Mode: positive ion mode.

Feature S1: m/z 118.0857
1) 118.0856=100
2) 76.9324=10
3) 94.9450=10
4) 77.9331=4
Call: Tentative composition C5H12NO2+. Eluted at 605 s.

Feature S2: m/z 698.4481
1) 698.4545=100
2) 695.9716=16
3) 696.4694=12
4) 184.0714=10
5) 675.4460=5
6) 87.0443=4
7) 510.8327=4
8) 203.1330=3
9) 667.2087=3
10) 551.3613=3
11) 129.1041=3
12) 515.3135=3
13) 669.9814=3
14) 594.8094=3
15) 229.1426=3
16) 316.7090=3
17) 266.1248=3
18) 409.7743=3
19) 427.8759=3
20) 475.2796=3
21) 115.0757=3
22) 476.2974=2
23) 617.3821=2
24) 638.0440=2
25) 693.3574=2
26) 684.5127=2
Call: Not annotated. Eluted at 577 s.

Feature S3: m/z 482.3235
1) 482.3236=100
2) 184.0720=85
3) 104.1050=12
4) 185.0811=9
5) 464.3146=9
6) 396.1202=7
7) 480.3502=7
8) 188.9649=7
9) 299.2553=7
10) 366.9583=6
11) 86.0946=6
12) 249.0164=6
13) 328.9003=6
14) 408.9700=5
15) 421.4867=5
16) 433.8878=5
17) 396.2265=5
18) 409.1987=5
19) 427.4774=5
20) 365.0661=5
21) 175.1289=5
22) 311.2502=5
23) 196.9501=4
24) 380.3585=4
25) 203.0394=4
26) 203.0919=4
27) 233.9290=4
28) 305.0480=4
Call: Tentative formulas, best first: C23H49NO7P+, score 0.55; C30H44NO4+, score 0.18. The first would be C23H48NO7P as [M+H]+. Assuming C23H49NO7P+: fragments: 464.3146 C23H47NO6P+, 299.2553 C18H35O3+, 185.0811 C9H13O4+, 184.0720 C5H15NO4P+. Eluted at 225 s.

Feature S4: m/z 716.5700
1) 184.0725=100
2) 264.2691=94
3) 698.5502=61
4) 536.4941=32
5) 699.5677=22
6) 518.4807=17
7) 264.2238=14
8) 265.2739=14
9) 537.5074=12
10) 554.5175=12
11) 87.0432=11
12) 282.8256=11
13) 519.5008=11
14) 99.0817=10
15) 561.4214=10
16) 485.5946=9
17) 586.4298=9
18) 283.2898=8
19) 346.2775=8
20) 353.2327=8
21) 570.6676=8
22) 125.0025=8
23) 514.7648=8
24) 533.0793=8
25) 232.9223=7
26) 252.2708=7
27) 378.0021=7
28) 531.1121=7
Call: Neutral losses: C6H10O5 to 554.5175. Eluted at 608 s.

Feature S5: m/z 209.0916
1) 192.0653=100 (C10H10NO3+ (loss of NH3))
2) 209.0916=86 (C10H13N2O3+ (precursor))
3) 94.0648=61 (C6H8N+ (piece *c1ccccc1N))
4) 146.0595=30 (C9H8NO+ (loss of CH5NO2))
5) 174.0580=21
6) 136.0745=20 (C8H10NO+ (piece *CC(=O)c1ccccc1N))
7) 181.9575=14
8) 88.0398=12 (C3H6NO2+ (loss of C7H7NO))
9) 118.0631=12
10) 95.0509=10
11) 84.9177=9
12) 190.9611=8
13) 123.0654=8
14) 191.9901=8
15) 163.0878=8
16) 193.0768=8
17) 137.0759=7
18) 175.0986=7
19) 191.9298=6
20) 147.0611=6
21) 145.0014=6
22) 150.0355=5
23) 187.0779=5
24) 145.0318=5
25) 192.0258=5
Call: [M+H]+ of C10H12N2O3, probably Kynurenine, Nc1ccccc1C(=O)CC(N)C(=O)O. Likely class: Organooxygen compounds. A better scan would help confirm this. Confidence 0.89. Eluted at 55 s.
Structure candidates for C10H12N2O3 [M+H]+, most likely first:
  Kynurenine, Nc1ccccc1C(=O)CC(N)C(=O)O: 0.89
  something else: 0.11

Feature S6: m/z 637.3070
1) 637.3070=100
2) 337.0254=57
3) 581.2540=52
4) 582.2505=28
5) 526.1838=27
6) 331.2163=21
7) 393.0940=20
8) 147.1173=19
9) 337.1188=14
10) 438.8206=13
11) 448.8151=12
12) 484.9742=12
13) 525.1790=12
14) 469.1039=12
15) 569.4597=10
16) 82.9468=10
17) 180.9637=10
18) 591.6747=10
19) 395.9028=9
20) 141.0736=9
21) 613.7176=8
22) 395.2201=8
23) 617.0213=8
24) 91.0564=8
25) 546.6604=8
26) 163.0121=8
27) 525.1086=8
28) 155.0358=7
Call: No confident match or formula. Eluted at 439 s.

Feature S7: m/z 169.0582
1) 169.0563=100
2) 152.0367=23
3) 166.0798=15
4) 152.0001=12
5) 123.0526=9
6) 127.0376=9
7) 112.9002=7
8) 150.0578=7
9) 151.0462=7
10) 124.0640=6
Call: Neutral losses: H2O to 151.0462, CH2O2 to 123.0526. Eluted at 17 s.

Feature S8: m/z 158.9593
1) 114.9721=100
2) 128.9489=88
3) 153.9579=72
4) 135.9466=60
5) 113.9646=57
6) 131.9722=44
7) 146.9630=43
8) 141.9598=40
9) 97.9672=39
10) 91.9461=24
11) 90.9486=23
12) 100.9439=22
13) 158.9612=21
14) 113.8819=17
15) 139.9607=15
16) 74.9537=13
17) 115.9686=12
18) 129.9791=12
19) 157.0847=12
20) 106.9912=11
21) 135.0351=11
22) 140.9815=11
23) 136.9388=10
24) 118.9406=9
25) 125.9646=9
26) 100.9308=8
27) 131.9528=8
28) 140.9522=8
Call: Likely inorganic or metal-containing ion. Confidence 0.80. Eluted at 899 s.

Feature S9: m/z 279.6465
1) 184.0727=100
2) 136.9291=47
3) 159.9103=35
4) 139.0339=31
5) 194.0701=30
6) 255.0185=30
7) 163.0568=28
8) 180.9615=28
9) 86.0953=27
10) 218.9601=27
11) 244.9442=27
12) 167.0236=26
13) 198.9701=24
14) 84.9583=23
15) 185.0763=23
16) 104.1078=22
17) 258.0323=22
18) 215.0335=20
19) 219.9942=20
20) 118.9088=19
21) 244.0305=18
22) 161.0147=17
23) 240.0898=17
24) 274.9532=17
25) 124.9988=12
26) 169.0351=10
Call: Unknown. Eluted at 231 s.

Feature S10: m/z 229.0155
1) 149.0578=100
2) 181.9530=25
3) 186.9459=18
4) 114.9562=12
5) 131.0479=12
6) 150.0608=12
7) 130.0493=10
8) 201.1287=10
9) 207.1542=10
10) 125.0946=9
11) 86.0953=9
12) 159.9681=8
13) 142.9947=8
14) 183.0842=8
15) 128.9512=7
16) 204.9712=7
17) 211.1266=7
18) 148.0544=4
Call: Neutral losses: SO3 to 149.0578. Eluted at 108 s.

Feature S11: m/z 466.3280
1) 466.3297=100 (C23H49NO6P+ (precursor))
2) 294.3166=28 (C20H40N+ (loss of C3H9O6P))
3) 312.3246=8 (C20H42NO+ (loss of C3H7O5P))
4) 464.3054=8
5) 448.3204=6 (C23H47NO5P+ (loss of H2O))
6) 392.2830=5
7) 283.1783=4
8) 414.9161=4
9) 270.8731=3
10) 463.3061=3
11) 262.8377=3
12) 283.0397=3
13) 422.9166=3
14) 404.0693=3
15) 389.9293=3
16) 351.8818=2
17) 420.9884=2
18) 442.8167=2
19) 109.1043=2
20) 198.0491=2
21) 412.9474=2
22) 179.9666=2
23) 416.8067=2
24) 427.6857=2
25) 240.9674=2
26) 355.1943=2
27) 391.0905=2
28) 251.9429=2
Call: A weak lead: LPE O-18:1, C23H48NO6P, [M+H]+. Confidence 0.58. Eluted at 314 s.

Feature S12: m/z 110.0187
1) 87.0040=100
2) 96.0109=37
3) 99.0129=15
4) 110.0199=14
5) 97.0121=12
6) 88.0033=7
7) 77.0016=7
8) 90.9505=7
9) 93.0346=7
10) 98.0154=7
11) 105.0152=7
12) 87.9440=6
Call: Probably not a sample metabolite as such: magnesium adduct ion, MgC2H7O2Na+. Confidence 0.81. Eluted at 113 s.

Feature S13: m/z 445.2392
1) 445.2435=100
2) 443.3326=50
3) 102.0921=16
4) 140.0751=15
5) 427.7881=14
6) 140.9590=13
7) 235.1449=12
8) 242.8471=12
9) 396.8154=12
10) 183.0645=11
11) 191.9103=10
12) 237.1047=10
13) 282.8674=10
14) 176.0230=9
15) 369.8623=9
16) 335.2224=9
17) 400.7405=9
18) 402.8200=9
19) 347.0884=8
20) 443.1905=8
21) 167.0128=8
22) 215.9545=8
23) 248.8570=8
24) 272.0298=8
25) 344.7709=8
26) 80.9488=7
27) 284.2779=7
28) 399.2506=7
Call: No confident match or formula. Eluted at 668 s.

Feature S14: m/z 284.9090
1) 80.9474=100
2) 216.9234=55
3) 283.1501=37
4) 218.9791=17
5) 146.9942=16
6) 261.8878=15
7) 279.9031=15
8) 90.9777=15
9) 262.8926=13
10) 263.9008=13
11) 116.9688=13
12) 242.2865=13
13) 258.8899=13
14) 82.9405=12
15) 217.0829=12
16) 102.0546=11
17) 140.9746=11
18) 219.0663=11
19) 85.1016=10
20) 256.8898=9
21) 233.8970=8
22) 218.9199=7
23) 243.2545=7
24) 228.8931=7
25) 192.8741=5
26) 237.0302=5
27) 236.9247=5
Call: Unassigned. Eluted at 834 s.

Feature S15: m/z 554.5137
1) 536.5026=100 (C34H66NO3+ (loss of H2O))
2) 264.2665=64 (C18H34N+)
3) 537.5012=36
4) 518.4940=21 (C34H64NO2+ (loss of 2 H2O))
5) 252.2658=16
6) 265.2727=13
7) 536.4556=12
8) 282.2795=11 (C18H36NO+)
9) 538.5103=8
10) 506.4949=5 (C33H64NO2+ (loss of CH4O2))
11) 167.9424=4
12) 253.2782=3
13) 342.7673=3
14) 90.9760=3
15) 261.1795=3
16) 551.6279=3
17) 268.9220=3
18) 185.1149=3
19) 221.0480=3
20) 130.0412=3
21) 268.8181=3
22) 298.3499=3
23) 540.0977=3
24) 464.6606=3
25) 266.2746=2
26) 537.9939=2
27) 538.5768=2
28) 273.2775=2
Call: A weak lead: Cer 34:1;O3, C34H67NO4, [M+H]+. A better scan would help confirm this. Confidence 0.69. Eluted at 692 s.

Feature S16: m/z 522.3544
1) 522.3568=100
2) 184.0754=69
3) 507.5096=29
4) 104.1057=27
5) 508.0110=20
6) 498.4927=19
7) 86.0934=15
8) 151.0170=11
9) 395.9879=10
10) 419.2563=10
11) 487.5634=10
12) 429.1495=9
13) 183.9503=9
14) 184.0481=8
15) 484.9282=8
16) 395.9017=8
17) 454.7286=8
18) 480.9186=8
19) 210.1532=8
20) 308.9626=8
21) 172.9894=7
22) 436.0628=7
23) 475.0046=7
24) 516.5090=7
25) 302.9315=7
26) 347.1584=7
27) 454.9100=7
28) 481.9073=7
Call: Tentative composition C26H53NO7P+. Eluted at 267 s.

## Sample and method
Organism or sample type: Mus musculus
MS platform: maXis
Study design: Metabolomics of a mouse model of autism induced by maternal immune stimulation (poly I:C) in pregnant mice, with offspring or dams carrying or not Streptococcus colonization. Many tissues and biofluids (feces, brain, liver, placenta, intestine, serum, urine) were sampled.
Treatment: poly I:C, Streptococcus
Material: fluid
Study: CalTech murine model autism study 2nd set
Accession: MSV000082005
